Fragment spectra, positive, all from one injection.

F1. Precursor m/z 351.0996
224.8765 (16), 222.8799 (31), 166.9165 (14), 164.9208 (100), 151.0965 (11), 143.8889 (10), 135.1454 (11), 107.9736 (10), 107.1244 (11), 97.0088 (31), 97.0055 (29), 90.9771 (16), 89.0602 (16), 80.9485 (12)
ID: Composition C19H20KO4+; not identified further. Another ion of the same compound would help confirm this. Some main peaks are unassigned, so the spectrum may be mixed. RT 2.4 min. Collision energy 27.5.

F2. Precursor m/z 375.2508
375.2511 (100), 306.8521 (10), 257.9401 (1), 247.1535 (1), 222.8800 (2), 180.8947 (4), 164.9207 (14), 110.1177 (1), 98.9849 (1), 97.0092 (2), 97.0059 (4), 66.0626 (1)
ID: Composition C21H36NaO4+; not identified further. Another ion of the same compound would help confirm this. RT 2.7 min. Collision energy 27.5.

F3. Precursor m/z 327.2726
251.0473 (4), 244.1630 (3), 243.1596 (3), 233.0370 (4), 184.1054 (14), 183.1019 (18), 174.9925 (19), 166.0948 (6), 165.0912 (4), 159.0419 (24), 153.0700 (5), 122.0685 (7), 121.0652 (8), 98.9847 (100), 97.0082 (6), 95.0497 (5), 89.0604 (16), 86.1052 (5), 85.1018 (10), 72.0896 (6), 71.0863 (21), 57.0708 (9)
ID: Composition C19H36NO3+; not identified further. What was isolated is the M+1 isotope of that ion. The spectrum may be mixed. RT 2.7 min. Collision energy 27.5.

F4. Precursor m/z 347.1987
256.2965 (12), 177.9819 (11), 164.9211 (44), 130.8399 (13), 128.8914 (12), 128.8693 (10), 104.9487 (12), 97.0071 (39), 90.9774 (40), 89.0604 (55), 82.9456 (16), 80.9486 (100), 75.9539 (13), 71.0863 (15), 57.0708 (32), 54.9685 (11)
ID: Composition C19H32KO3+; not identified further. Another ion of the same compound would help confirm this. Some main peaks are unassigned, so the spectrum may be mixed. RT 2.8 min. Collision energy 27.5.

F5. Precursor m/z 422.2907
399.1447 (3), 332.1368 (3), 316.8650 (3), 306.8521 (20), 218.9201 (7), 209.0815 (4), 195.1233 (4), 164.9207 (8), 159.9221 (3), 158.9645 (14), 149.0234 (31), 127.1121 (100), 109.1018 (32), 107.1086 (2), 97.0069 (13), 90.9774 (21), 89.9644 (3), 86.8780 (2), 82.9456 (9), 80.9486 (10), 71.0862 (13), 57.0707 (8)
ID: Formula candidates: C24H40NO5+ (42% of fragment height). Under C24H40NO5+: fragment formulas: 209.0815 C11H13O4+, 195.1233 C8H19O5+, 149.0234 C8H5O3+, 127.1121 C8H15O+, 109.1018 C8H13+, 71.0862 C5H11+, 57.0707 C4H9+. RT 2.8 min. Collision energy 27.5.

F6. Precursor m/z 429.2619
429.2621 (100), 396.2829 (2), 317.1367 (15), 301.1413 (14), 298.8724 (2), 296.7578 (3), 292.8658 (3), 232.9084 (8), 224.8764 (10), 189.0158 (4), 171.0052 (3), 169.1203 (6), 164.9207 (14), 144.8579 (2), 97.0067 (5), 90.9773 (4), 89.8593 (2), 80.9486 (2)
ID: Ion formula probably C21H42KO6+. Another ion of the same compound would help confirm this. RT 2.8 min. Collision energy 27.5.

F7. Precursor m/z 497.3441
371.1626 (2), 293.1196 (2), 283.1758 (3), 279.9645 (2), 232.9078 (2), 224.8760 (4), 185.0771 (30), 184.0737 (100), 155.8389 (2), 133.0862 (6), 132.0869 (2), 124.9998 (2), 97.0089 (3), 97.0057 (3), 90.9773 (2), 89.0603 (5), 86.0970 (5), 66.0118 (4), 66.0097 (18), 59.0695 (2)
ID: Composition C24H51NO7P+; not identified further. Class: Glycerophospholipids. What was isolated is the M+1 isotope of that ion. Estimated probability 0.98. RT 3.0 min. Collision energy 27.5.

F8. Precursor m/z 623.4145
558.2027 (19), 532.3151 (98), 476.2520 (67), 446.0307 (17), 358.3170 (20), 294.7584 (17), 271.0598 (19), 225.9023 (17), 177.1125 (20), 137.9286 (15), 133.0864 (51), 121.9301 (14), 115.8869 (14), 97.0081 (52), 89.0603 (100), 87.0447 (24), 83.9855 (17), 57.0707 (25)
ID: Fragments with one fitting formula: 133.0864 C6H13O3+, 89.0603 C4H9O2+, 87.0447 C4H7O2+. Commonly read as 133.0864 (polyethylene glycol unit), 89.0603 (polyethylene glycol unit), though other structures fit. RT 4.5 min. Collision energy 27.5.

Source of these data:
Species: Homo sapiens
MS platform: Thermo Q Exactive Orbitrap
Preparation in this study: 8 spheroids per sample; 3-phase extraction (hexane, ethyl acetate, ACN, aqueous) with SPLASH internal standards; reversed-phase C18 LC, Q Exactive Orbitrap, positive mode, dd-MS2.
This injection: strain: TERT-hWA; treatment: adipogenic differentiation cocktail; extract: ACN phase; material: Adipocyte spheroids; time: day 12; method: ACN phase; reversed phase C18; positive mode
Data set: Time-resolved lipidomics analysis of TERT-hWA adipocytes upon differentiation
